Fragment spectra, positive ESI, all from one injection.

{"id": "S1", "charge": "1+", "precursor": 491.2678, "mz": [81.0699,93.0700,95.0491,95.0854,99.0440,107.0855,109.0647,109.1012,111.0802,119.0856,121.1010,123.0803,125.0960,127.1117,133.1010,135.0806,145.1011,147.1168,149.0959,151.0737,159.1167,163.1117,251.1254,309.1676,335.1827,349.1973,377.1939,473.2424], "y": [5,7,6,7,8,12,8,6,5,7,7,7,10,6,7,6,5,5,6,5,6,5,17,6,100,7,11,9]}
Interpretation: Low-mass fragments fit 163.1117 C11H15O+, 159.1167 C12H15+, 149.0959 C10H13O+, 147.1168 C11H15+, 145.1011 C11H13+, 127.1117 C8H15O+, 119.0856 C9H11+, 111.0802 C7H11O+, 109.1012 C8H13+, 109.0647 C7H9O+, 107.0855 C8H11+, 99.0440 C5H7O2+, 95.0854 C7H11+, 95.0491 C6H7O+, 93.0700 C7H9+, 81.0699 C6H9+. RT = 266 s

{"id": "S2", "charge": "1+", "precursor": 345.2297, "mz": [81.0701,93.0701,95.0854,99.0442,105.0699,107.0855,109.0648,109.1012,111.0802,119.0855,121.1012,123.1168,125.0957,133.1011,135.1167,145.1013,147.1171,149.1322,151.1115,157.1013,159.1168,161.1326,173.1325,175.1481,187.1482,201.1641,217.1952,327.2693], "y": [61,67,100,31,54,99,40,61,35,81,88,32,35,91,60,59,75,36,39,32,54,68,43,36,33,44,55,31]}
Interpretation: Low-mass fragments fit 173.1325 C13H17+, 161.1326 C12H17+, 159.1168 C12H15+, 157.1013 C12H13+, 151.1115 C10H15O+, 149.1322 C11H17+, 147.1171 C11H15+, 145.1013 C11H13+, 135.1167 C10H15+, 123.1168 C9H15+, 119.0855 C9H11+, 111.0802 C7H11O+, 109.1012 C8H13+, 109.0648 C7H9O+, 107.0855 C8H11+, 105.0699 C8H9+, 99.0442 C5H7O2+, 95.0854 C7H11+, 93.0701 C7H9+, 81.0701 C6H9+. RT = 310 s

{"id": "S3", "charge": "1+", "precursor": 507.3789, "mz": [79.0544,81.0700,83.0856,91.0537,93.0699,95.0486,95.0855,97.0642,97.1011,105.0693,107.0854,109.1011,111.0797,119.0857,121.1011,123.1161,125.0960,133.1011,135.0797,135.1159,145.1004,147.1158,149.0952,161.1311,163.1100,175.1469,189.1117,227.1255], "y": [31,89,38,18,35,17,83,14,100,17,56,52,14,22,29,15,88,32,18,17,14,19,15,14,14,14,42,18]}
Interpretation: Candidate ion formulas, none certain: C29H51N2O5+ 0.80; C27H56O6P+ 0.12. Under C29H51N2O5+: peaks explained: 189.1117 C9H17O4+, 149.0952 C10H13O+, 147.1158 C11H15+, 145.1004 C11H13+, 135.1159 C10H15+, 123.1161 C9H15+, 119.0857 C9H11+, 111.0797 C7H11O+, 109.1011 C8H13+, 107.0854 C8H11+, 105.0693 C8H9+, 97.1011 C7H13+, 97.0642 C6H9O+, 95.0855 C7H11+, 95.0486 C6H7O+, 93.0699 C7H9+, 91.0537 C7H7+, 83.0856 C6H11+, 81.0700 C6H9+, 79.0544 C6H7+. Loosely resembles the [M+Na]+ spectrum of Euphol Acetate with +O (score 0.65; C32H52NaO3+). RT = 388 s

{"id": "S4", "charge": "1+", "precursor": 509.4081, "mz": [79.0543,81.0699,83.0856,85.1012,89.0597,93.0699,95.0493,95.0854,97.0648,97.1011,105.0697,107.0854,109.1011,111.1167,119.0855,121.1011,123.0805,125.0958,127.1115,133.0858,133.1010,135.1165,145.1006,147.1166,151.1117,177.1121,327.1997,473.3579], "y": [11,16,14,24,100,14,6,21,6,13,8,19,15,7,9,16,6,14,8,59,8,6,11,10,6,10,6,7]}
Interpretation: Low-mass fragments fit 151.1117 C10H15O+, 147.1166 C11H15+, 145.1006 C11H13+, 135.1165 C10H15+, 127.1115 C8H15O+, 119.0855 C9H11+, 111.1167 C8H15+, 109.1011 C8H13+, 107.0854 C8H11+, 105.0697 C8H9+, 97.1011 C7H13+, 97.0648 C6H9O+, 95.0854 C7H11+, 95.0493 C6H7O+, 93.0699 C7H9+, 89.0597 C4H9O2+, 85.1012 C6H13+, 83.0856 C6H11+, 81.0699 C6H9+, 79.0543 C6H7+. Possible markers: 89.0597 (polyethylene glycol unit). RT = 398 s

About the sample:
Organism listed for the study: Homo sapiens
Instrument: Q Exactive
Sample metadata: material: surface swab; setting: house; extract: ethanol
Study: Homechem LCMS data
Keywords: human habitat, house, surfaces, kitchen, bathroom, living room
